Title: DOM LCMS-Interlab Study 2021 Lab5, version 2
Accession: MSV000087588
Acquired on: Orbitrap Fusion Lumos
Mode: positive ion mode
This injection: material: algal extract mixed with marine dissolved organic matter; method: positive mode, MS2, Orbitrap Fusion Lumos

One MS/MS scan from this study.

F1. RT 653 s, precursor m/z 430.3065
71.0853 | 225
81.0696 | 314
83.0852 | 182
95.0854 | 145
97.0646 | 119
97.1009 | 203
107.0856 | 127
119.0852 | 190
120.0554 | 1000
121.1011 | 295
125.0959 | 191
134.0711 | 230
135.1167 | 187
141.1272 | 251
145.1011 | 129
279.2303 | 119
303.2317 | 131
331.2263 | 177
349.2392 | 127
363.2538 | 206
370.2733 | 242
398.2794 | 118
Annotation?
Ion formula probably C25H40N3O3+. Estimated probability 0.70.
Fragment ions: 71.0853 C5H11+; 81.0696 C6H9+; 83.0852 C6H11+; 95.0854 C7H11+; 97.0646 C6H9O+; 97.1009 C7H13+; 107.0856 C8H11+; 119.0852 C9H11+; 120.0554 C6H6N3+; 121.1011 C9H13+; 125.0959 C8H13O+; 134.0711 C7H8N3+; 135.1167 C10H15+; 141.1272 C9H17O+; 145.1011 C11H13+; 279.2303 C16H29N3O+•; 303.2317 C20H31O2+; 331.2263 C21H31O3+ (C4H9N3 lost); 349.2392 C24H31NO+•; 370.2733 C24H36NO2+ (CH4N2O lost); 398.2794 C24H36N3O2+ (CH4O lost)
